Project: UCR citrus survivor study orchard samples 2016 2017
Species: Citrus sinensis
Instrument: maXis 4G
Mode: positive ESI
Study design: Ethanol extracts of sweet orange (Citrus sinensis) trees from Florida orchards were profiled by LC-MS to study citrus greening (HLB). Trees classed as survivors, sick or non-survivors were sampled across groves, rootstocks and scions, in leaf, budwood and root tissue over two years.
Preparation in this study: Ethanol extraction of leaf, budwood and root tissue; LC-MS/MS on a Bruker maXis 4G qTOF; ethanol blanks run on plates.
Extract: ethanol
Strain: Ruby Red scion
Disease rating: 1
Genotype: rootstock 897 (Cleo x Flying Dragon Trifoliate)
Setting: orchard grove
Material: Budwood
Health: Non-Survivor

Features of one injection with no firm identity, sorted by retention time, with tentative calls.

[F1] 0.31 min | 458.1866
116.0705 100 C5H10NO2+
118.0857 17 C5H12NO2+
117.0733 11
362.0970 7
272.0637 3
268.1052 3
281.0752 2
127.0344 2
Annotation: Tentative composition C17H32NO13+. This scan alone may not settle the call.

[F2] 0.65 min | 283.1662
265.1540 100 C14H21N2O3+ loss of H2O
177.0526 41
266.1626 16 C14H22N2O3+•
145.0277 12 C9H5O2+ loss of C5H18N2O2
105.0543 12 C4H9O3+ loss of C10H14N2O
98.0578 8
249.1340 7
115.0874 7 C5H11N2O+ loss of C9H12O3
248.1266 7
96.0480 6
217.0143 5
243.0517 5
152.0563 5
180.9964 5
233.0707 5
171.9220 5
178.0700 5
265.1125 5
269.0884 5
177.1149 4
281.1381 4
186.9659 4
234.9565 4
136.0721 4
145.0523 4
195.1804 4
254.9429 4
244.9915 4
252.9940 4
256.0171 3
228.0087 3
229.1698 3
134.0317 3
230.1786 3
163.0713 3
223.1421 3
Annotation: Ion C14H23N2O4+, likely [M+H]+ of C14H22N2O4; structure open.
Ranked candidates for C14H22N2O4 [M+H]+: 19% COc1cc(C(O)CC(=O)NCCCCN)ccc1O (in silico); 3% COC1=CC(O)(CCC(=O)NCCCCN)C=CC1=O (in silico); 78% something else

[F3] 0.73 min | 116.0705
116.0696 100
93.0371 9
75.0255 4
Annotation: Tentative composition C5H10NO2+. Possibly formed in the source.

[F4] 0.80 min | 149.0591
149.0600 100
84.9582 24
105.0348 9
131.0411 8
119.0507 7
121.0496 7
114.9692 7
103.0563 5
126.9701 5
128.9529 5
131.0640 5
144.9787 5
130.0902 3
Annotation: Tentative composition C9H9O2+. This scan alone may not settle the call.

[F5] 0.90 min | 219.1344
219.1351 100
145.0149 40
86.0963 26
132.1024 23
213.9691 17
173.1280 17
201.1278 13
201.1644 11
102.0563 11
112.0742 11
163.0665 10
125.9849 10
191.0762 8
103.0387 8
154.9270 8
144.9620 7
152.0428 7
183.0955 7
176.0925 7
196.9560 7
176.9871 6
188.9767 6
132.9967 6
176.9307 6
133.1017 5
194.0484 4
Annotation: The ion is C9H19N2O4+. This scan alone may not settle the call.

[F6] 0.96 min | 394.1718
179.0704 100 C10H11O3+
127.0390 72 C6H7O3+
137.0610 30
147.0411 22
347.1869 16
311.1143 15 C16H15N4O3+ loss of CH9NO3
197.0793 12 C8H11N3O3+•
93.0716 10
348.0929 9
272.1197 8
119.0467 8
120.0578 8
227.0892 8
167.0284 8
259.0525 8
327.9438 8
244.9299 7
323.1023 7
337.1019 7
109.0268 7
128.0424 7
151.0408 7
152.0818 7 C7H10N3O+
99.0409 7
202.9895 7
237.0225 7
299.1162 7
265.0861 6
145.0554 6
150.0635 6
164.9247 6
184.0058 6
327.1574 6
85.0642 5 C5H9O+
167.0636 5
169.0485 5 C8H9O4+
Annotation: Tentative composition C17H24N5O6+.

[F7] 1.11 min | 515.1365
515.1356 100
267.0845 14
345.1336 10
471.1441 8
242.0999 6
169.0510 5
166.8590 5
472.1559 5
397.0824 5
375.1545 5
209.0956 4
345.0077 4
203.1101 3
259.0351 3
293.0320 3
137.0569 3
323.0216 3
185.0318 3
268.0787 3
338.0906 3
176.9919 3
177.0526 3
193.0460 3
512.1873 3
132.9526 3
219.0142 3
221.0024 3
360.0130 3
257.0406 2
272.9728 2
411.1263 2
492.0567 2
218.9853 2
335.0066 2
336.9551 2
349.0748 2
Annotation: Tentative composition C20H28NaO14+. This ion alone may not settle the call.

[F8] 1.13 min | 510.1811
227.0917 100 C11H15O5+
242.0970 55 C18H12N+
289.0899 49
167.0680 30
209.0789 23
127.0369 22
177.0592 19
445.1329 15 C19H25O12+ loss of CH7NO2
409.1169 12
197.0775 11
243.0430 11
86.0314 9
510.1854 9 precursor
259.0902 9
290.0921 9
163.0391 8 C9H7O3+
251.0828 8
228.0858 8 C10H14NO5+
363.0566 8 C13H15O12+ loss of C7H17NO2
465.0609 8
234.9905 8
195.0688 8
345.0510 8
176.0458 7
345.1257 7
201.1357 7
362.9631 7
494.1624 7
421.1132 6 C20H21O10+ loss of H11NO4
476.0704 6
243.0959 6
291.1044 6
337.1022 6
281.9867 6
447.0388 6
178.0579 5
Annotation: Tentative composition C20H32NO14+.

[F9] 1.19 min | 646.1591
297.0590 100
315.0718 85 C13H15O9+
332.0985 81
337.0523 68
331.0991 68 C24H13NO+•
105.0330 64 C7H5O+
123.0429 33
316.0773 22
491.0724 17
298.0612 13
333.1043 13
337.0908 11 C16H17O8+
337.1144 9
338.0641 9
165.0453 7
251.0653 7
338.1150 7
343.0646 7 C14H15O10+
296.9684 6
129.0199 6
269.0254 6
180.0885 5
381.1246 5
232.0578 5
491.5826 4
88.9433 4
269.0560 4
281.0017 4
407.1499 4 C24H23O6+
230.9393 4
295.0181 4
237.0242 4
147.0286 4
209.8787 4
353.0109 4
411.0377 4
Annotation: Tentative composition C26H32NO18+. This scan alone may not settle the call.

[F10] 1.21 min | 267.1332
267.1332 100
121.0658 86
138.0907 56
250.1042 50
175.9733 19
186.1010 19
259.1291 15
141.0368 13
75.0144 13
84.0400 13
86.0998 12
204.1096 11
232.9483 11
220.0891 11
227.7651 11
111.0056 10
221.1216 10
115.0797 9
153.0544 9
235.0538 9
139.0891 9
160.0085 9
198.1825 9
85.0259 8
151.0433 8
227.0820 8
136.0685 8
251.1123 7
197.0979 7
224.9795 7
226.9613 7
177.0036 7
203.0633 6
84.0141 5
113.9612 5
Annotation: The ion is C13H19N2O4+. This scan alone may not settle the call.

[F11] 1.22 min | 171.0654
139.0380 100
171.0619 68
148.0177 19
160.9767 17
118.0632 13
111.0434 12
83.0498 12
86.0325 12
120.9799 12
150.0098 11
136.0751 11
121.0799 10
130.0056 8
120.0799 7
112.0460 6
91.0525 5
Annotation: Neutral losses: C2H4O2 to 111.0434. Fragments with one fitting formula: 136.0751 C8H10NO+. No formula scored well. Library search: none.

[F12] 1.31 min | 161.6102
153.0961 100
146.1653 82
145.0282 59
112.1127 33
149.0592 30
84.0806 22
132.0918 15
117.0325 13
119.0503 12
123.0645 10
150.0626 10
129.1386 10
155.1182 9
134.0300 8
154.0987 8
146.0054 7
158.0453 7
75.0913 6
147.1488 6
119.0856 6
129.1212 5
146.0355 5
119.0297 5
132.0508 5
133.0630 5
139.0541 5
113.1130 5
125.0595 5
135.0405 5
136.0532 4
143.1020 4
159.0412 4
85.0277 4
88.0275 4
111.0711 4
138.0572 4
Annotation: No formula scored well. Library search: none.

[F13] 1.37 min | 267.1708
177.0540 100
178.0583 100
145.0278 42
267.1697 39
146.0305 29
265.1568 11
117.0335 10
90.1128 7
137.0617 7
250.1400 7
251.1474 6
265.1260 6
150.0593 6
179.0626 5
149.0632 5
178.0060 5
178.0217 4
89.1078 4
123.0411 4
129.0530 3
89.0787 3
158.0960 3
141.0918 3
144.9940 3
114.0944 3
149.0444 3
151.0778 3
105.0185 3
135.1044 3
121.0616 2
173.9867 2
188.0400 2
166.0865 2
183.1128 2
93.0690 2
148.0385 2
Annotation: Tentative composition C14H23N2O3+. This scan alone may not settle the call. Much of the strong signal is not assigned to this ion.

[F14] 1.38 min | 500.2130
137.0589 100 C8H9O2+
303.1222 32 C17H19O5+ loss of C6H15NO6
273.1135 12
138.0643 7
177.0518 7
195.0655 6 C10H11O4+
285.1143 4
139.0388 4
319.0444 3
343.1008 3
122.0318 3
265.1553 3
237.0236 3
213.1230 3
273.0813 3
500.2063 2 precursor
297.0193 2
183.1459 2
252.9862 2
130.0952 2
304.1245 2
498.2917 2
205.0767 2
218.9992 2
273.0500 2
Annotation: Tentative composition C23H34NO11+.

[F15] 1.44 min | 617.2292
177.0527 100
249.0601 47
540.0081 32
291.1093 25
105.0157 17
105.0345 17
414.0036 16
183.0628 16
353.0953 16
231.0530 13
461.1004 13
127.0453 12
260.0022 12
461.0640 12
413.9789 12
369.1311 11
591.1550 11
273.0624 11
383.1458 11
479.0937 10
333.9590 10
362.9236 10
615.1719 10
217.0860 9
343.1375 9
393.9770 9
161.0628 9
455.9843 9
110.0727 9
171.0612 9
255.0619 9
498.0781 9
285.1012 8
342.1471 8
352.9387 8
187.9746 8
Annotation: Tentative composition C24H41O18+. This ion alone may not settle the call. Much of the strong signal is not assigned to this ion.

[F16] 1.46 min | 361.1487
167.0694 100 C9H11O3+ loss of C7H14O6
199.0961 61 C10H15O4+ loss of C6H10O5
199.0607 28 C9H11O5+ loss of C7H14O4
149.0605 18 C9H9O2+
121.0681 13
317.1176 13
147.0457 10
155.0737 10
105.0344 9 C7H5O+
200.0996 9
318.1286 9
140.0488 9
145.0467 8
139.0738 7
197.0794 7
346.1293 7
151.0401 7
163.0767 7
123.0444 6 C7H7O2+
91.0404 6
177.0954 6
168.0429 5
219.0145 5
138.0608 5
123.0805 5 C8H11O+
133.0547 5
168.0746 5
332.0524 5
150.0624 5
241.0194 5
270.8365 5
115.0549 5 C9H7+
175.0857 5
107.0477 4
112.0745 4
209.0768 4
Annotation: Ion C16H25O9+, likely [M+H]+ of C16H24O9; structure open.
